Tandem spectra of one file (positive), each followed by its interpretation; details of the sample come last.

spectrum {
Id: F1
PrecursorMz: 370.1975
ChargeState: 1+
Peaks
95.0857  10 C7H11+
107.0854  33 C8H11+
214.0817  10 C8H12N3O4+
216.1379  17 C14H18NO+
234.1487  19 C14H20NO2+
278.1383  14 C15H20NO4+ (C2H8N2O2 lost)
295.1652  32 C15H23N2O4+ (C2H5NO2 lost)
320.1605  100 C16H22N3O4+ (CH6O2 lost)
338.1703  76 C16H24N3O5+ (CH4O lost)
370.1983  12 precursor
}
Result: Ion C17H28N3O6+, likely [M+H]+ of C17H27N3O6; structure open. This scan alone may not settle the call. Estimated probability 0.75. Observed at 2.1 min.
Candidates for C17H27N3O6 [M+H]+, with the chance of each: O=C(O)CCCCCCCCC(O)C(=O)NC(Cc1cnc[nH]1)C(=O)O (in silico) 0.06; O=C(O)CCCCCCCC(O)CC(=O)NC(Cc1cnc[nH]1)C(=O)O (in silico) 0.04; none of these 0.90

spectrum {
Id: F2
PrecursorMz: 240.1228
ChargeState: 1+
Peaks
55.0548  20 C4H7+
69.8856  7
83.0496  11 C5H7O+
101.0598  100 C5H9O2+
105.9289  7
129.0818  12
129.0909  91 C7H13O2+
133.1159  7
204.0103  9
240.1215  81 precursor
}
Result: Tentative composition C12H18NO4+. Estimated probability 0.71. Observed at 2.3 min.

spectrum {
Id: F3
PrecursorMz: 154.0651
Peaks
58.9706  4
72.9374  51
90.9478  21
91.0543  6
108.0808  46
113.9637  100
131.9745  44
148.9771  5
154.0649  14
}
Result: Formula: undetermined. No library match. Observed at 2.0 min.

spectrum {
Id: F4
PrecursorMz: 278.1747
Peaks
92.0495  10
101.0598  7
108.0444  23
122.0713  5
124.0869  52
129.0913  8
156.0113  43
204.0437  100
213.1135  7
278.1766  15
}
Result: Tentative composition C16H24NO3+. Much of the strong signal is not assigned to this ion. Observed at 2.3 min.

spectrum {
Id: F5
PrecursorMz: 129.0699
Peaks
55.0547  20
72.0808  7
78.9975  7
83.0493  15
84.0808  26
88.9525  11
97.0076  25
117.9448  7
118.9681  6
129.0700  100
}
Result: By mass alone: 55.0547 C4H7+. Formula: undetermined. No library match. Observed at 2.8 min.

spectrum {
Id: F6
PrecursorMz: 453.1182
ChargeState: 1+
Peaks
123.0440  100 C7H7O2+
163.0392  8 C9H7O3+
179.0334  8 C9H7O4+
213.0552  4 C13H9O3+
271.0594  13 C15H11O5+
281.0812  5 C17H13O4+
285.0752  29 C16H13O5+
297.0751  5 C17H13O5+
313.0706  54 C17H13O6+
331.0806  5 C17H15O7+
}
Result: Ion C24H21O9+, likely [M+H]+ of C24H20O9; structure open. Estimated probability 0.89. Observed at 2.7 min.
Candidates for C24H20O9 [M+H]+, with the chance of each: Cinchonain-Ib, O=C1CC(c2ccc(O)c(O)c2)c2c(cc(O)c3c2OC(c2ccc(O)c(O)c2)C(O)C3)O1 0.30; none of these 0.70

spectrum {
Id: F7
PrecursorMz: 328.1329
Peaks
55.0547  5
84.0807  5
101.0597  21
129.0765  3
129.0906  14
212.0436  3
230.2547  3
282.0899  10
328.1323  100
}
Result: By mass alone: 129.0906 C7H13O2+, 101.0597 C5H9O2+, 84.0807 C5H10N+, 55.0547 C4H7+. Formula: undetermined. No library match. Observed at 2.5 min.

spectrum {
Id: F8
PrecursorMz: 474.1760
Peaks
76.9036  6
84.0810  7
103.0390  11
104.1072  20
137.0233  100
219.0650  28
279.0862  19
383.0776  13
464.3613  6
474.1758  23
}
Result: Formula candidates: C24H28NO9+ (58% of fragment height). Under C24H28NO9+: fragment formulas: 279.0862 C14H15O6+, 219.0650 C12H11O4+, 137.0233 C7H5O3+, 103.0390 C4H7O3+. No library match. Observed at 2.8 min.

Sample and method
Source given for the study: environmental samples
Acquired on: Q Exactive
Study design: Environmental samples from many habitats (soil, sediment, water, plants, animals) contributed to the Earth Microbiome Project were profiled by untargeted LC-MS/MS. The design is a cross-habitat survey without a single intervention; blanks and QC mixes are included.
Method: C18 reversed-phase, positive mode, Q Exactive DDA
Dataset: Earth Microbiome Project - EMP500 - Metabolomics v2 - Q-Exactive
